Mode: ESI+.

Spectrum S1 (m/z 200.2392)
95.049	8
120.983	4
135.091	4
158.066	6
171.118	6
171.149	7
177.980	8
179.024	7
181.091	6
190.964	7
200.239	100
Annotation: Best ion formula, uncertain: C13H30N+. This scan alone may not settle the call. RT = 3.7 min

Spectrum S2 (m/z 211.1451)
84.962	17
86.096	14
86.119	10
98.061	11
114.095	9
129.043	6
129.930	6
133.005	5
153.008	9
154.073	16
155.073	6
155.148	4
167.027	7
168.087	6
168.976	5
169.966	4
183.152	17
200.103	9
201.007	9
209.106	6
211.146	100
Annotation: Best ion formula, uncertain: C11H19N2O2+. RT = 2.8 min

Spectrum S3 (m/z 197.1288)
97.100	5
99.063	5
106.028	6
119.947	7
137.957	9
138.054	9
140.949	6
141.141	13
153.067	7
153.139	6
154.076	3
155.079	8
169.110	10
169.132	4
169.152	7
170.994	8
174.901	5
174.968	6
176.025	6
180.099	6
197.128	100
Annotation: Ion C10H17N2O2+, likely [M+H]+ of C10H16N2O2; structure open. RT = 2.2 min

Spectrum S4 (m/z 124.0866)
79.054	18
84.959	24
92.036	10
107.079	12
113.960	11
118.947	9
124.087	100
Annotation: Best ion formula, uncertain: C6H10N3+. This scan alone may not settle the call. RT = 2.5 min

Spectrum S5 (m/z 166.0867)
84.959	23
102.971	6
120.081	100	C8H10N+ phenylalanine immonium
120.981	2
121.084	11
125.988	5
131.050	3
140.053	3
141.979	2
143.995	7
149.057	8
162.007	10
166.086	39	C9H12NO2+ (precursor)
Annotation: C9H11NO2, seen as [M+H]+; assigned to Phenylalanine, NC(Cc1ccccc1)C(=O)O. Likely class: Carboxylic acids and derivatives. This scan alone may not settle the call. (p = 0.92). RT = 0.5 min.
Possible structures for C9H11NO2 [M+H]+ (probability): Phenylalanine, NC(Cc1ccccc1)C(=O)O: 92% | something else: 8%

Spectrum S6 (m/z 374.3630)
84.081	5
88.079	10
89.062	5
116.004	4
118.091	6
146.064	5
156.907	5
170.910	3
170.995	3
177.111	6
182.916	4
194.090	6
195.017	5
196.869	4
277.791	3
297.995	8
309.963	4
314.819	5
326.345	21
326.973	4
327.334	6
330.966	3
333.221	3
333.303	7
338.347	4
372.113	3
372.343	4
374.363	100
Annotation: Best ion formula, uncertain: C22H48NO3+. RT = 5.8 min

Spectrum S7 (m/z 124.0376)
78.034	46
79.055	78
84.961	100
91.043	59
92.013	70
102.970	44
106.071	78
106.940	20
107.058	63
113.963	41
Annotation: Unknown. RT = 2.5 min

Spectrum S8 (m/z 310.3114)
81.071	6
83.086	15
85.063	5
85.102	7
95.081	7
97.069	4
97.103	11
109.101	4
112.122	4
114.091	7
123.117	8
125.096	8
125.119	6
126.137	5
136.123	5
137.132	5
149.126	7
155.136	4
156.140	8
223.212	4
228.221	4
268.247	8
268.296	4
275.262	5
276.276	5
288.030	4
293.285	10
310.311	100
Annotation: Best ion formula, uncertain: C20H40NO+. RT = 7.2 min

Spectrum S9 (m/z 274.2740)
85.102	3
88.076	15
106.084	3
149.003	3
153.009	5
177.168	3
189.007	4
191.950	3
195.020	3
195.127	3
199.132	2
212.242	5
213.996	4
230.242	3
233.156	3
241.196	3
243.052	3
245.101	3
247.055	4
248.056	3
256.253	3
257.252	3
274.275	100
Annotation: Best ion formula, uncertain: C16H36NO2+. RT = 3.6 min

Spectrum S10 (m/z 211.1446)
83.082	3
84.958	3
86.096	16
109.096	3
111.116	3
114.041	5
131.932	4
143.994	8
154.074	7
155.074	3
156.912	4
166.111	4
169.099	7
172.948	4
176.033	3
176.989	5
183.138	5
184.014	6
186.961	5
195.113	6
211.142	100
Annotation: Low-mass fragments fit 111.116 C8H15+, 86.096 C5H12N+. Possible markers: 86.096 (leucine or isoleucine immonium). RT = 1.2 min

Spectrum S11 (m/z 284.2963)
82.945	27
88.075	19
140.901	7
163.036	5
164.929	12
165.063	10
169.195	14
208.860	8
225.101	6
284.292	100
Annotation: Low-mass fragments fit 169.195 C12H25+, 88.075 C4H10NO+. RT = 7.1 min

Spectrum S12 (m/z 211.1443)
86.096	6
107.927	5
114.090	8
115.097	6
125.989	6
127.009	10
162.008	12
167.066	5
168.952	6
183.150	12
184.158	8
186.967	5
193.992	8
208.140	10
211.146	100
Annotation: Ion C11H19N2O2+, likely [M+H]+ of C11H18N2O2; structure open. RT = 0.6 min

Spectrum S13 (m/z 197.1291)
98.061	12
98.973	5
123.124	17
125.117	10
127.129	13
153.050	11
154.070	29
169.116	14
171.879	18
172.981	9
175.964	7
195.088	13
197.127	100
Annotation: Best ion formula, uncertain: C10H17N2O2+. This scan alone may not settle the call. RT = 3.8 min

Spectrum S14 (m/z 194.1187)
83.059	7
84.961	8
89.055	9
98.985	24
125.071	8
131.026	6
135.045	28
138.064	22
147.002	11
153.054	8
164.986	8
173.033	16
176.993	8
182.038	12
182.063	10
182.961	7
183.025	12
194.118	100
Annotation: Best ion formula, uncertain: C11H16NO2+. This spectrum alone may not be enough to confirm it. RT = 2.1 min

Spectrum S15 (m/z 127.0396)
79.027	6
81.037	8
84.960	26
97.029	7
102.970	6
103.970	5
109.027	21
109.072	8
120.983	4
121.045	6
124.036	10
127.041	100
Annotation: Mass differences fit CH2O to 97.029. Low-mass fragments fit 97.029 C5H5O2+. RT = 1.3 min

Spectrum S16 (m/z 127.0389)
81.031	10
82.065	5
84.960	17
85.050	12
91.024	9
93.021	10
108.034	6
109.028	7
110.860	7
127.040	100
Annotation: Best ion formula, uncertain: C6H7O3+. RT = 0.6 min

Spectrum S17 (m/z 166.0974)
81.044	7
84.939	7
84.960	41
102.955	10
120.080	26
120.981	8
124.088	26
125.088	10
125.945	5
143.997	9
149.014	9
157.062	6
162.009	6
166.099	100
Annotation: Mass differences fit C2H2O to 124.088. Low-mass fragments fit 120.080 C8H10N+. Possible markers: 120.080 (phenylalanine immonium). RT = 5.2 min

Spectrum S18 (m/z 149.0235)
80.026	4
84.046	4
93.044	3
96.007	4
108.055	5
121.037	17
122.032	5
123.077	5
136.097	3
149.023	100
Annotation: Best ion formula, uncertain: C8H5O3+. This scan alone may not settle the call. RT = 5.3 min

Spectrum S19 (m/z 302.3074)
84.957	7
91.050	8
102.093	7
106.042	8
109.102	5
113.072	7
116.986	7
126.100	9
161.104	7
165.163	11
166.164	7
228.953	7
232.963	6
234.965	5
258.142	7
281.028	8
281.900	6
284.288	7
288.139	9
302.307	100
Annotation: Best ion formula, uncertain: C18H40NO2+. This scan alone may not settle the call. RT = 4.3 min

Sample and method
Mass spectrometer: maXis 4G
Run type: blank
Method: direct injection, maXis 4G
Title: AMG Bloom Attack untreated supernatant
